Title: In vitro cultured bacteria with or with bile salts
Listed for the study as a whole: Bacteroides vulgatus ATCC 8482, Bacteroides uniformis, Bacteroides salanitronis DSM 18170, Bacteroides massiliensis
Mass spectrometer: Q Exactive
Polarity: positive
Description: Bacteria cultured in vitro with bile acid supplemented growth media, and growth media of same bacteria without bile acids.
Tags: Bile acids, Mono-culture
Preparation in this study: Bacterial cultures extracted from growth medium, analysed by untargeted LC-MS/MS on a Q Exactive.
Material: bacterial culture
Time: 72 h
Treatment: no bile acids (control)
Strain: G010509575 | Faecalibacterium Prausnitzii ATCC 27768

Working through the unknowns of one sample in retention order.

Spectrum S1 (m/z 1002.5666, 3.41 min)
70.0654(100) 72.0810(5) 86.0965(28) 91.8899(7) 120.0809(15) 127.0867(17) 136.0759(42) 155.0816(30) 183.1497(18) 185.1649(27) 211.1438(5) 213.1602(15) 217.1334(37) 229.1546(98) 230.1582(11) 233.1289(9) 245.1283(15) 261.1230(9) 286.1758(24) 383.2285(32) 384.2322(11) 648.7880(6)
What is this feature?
Fragment formulas: 229.1546 C11H21N2O3+, 136.0759 C8H10NO+, 70.0654 C4H8N+. Likely formula C52H75N9O11 ([M+H]+, ion C52H76N9O11+).

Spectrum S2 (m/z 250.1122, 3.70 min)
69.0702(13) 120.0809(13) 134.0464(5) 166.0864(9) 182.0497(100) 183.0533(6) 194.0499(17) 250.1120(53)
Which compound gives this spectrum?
Losses from the precursor: C4H8 to 194.0499, C5H8 to 182.0497. Tentatively N-(3-methylbut-2-enyl)-2-methylsulfanyl-7H-purin-6-amine, CSc1nc(NCC=C(C)C)c2[nH]cnc2n1 (C11H15N5S, [M+H]+).
Candidates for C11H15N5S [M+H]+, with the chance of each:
- N-(3-methylbut-2-enyl)-2-methylsulfanyl-7H-purin-6-amine, CSc1nc(NCC=C(C)C)c2[nH]cnc2n1 0.60
- none of these 0.40

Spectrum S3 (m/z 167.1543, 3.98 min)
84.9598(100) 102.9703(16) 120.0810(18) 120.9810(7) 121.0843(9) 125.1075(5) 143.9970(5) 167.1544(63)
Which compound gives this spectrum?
Tentative composition C10H19N2+. May be an in-source fragment. Some main peaks are unassigned, so the spectrum may be mixed.

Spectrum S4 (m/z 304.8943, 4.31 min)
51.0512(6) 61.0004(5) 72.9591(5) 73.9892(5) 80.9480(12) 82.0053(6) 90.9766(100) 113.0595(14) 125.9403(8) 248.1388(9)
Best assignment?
Reads as inorganic or metal-containing ion.

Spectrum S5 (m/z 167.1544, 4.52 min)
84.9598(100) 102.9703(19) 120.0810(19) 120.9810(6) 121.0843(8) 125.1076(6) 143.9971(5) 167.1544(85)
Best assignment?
Tentative composition C10H19N2+. The call may need more than this one scan. Some main peaks are unassigned, so the spectrum may be mixed.

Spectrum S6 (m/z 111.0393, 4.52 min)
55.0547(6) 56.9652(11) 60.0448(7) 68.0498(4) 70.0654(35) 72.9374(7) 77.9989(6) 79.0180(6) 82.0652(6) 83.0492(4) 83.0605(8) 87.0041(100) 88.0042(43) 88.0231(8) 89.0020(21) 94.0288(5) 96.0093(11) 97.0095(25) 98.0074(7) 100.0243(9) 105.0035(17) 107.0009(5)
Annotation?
Fragments with one fitting formula: 60.0448 C2H6NO+.

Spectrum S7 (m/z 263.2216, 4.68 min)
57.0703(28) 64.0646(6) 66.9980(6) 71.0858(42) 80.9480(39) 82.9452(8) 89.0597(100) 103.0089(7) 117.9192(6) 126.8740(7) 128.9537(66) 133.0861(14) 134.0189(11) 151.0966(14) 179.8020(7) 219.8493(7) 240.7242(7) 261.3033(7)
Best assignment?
Peaks explained: 151.0966 C6H15O4+, 71.0858 C5H11+, 57.0703 C4H9+. Tentatively 2-[2-(2-octoxyethoxy)ethoxy]ethanol, CCCCCCCCOCCOCCOCCO (C14H30O4, [M+H]+). Class: Organooxygen compounds.
Candidates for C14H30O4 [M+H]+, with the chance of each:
- 2-[2-(2-octoxyethoxy)ethoxy]ethanol, CCCCCCCCOCCOCCOCCO 0.69
- 2-[2-[2-(2-ethylhexoxy)ethoxy]ethoxy]ethanol, CCCCC(CC)COCCOCCOCCO 0.04
- none of these 0.27

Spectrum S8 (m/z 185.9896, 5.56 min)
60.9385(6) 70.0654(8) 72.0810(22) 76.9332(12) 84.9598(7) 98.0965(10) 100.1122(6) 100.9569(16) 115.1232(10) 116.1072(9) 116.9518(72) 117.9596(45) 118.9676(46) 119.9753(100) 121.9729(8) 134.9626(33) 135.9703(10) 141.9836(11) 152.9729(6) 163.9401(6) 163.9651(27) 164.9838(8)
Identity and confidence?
Reads as inorganic or metal-containing ion.

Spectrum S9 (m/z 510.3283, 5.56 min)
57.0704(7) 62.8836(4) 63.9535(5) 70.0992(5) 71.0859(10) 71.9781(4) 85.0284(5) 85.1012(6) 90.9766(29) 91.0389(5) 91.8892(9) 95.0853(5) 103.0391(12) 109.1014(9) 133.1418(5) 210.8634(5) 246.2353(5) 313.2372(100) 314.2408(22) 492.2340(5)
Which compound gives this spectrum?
Fragments with one fitting formula: 109.1014 C8H13+, 103.0391 C4H7O3+, 91.0389 C3H7O3+, 85.1012 C6H13+, 85.0284 C4H5O2+, 71.0859 C5H11+, 57.0704 C4H9+.

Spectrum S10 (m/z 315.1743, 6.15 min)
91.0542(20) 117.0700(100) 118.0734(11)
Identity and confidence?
Ranked ion formulas (unconfirmed): C23H23O+, score 0.80; C15H27N2O3S+, score 0.10. If C23H23O+: assigned ions: 117.0700 C9H9+, 91.0542 C7H7+.

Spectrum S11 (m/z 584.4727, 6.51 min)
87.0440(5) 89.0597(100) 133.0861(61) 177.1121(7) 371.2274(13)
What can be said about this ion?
[M+NH4]+ of C30H62O9; a weak lead is CCCCCCCCCCCCCCOCCOCCOCCOCCOCCOCCOCCOCCO or something close to it. Class: Organooxygen compounds.
Candidates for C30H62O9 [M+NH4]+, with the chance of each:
- CCCCCCCCCCCCCCOCCOCCOCCOCCOCCOCCOCCOCCO 0.58
- none of these 0.42

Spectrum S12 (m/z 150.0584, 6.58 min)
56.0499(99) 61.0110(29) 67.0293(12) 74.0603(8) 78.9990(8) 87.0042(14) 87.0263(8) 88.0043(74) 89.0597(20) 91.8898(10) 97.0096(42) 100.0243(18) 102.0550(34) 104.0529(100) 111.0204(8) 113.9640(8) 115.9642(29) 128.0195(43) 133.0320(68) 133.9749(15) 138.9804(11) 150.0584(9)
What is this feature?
Losses from the precursor: NH3 to 133.0320, CH2O2 to 104.0529, CH4S to 102.0550. Assigned ions: 133.0320 C5H9O2S+, 104.0529 C4H10NS+, 102.0550 C4H8NO2+, 89.0597 C4H9O2+, 61.0110 C2H5S+, 56.0499 C3H6N+. [M+H]+ of C5H11NO2S, probably Methionine, CSCCC(N)C(=O)O.
Candidates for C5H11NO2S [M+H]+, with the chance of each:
- Methionine, CSCCC(N)C(=O)O 0.84
- none of these 0.16

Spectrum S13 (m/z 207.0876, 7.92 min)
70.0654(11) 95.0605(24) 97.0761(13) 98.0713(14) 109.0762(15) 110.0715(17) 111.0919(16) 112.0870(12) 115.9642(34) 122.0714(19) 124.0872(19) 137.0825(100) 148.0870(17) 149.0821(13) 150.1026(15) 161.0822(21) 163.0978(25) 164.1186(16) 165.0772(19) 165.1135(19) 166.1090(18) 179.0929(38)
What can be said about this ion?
Losses from the precursor: CO to 179.0929, C2H2O to 165.0772, CO2 to 163.0978, CH2O2 to 161.0822. Peaks explained: 179.0929 C8H11N4O+, 163.0978 C8H11N4+, 137.0825 C6H9N4+. Tentative composition C9H11N4O2+.

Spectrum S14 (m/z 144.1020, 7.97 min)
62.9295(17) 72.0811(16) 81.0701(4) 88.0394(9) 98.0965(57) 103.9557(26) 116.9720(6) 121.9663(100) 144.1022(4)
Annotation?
Losses from the precursor: CH2O2 to 98.0965. Tentative composition C7H14NO2+. Some main peaks are unassigned, so the spectrum may be mixed.

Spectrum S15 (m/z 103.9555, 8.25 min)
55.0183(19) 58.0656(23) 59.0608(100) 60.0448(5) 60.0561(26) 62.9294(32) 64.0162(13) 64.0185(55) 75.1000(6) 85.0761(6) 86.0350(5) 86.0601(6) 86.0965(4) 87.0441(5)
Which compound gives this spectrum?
No annotation.
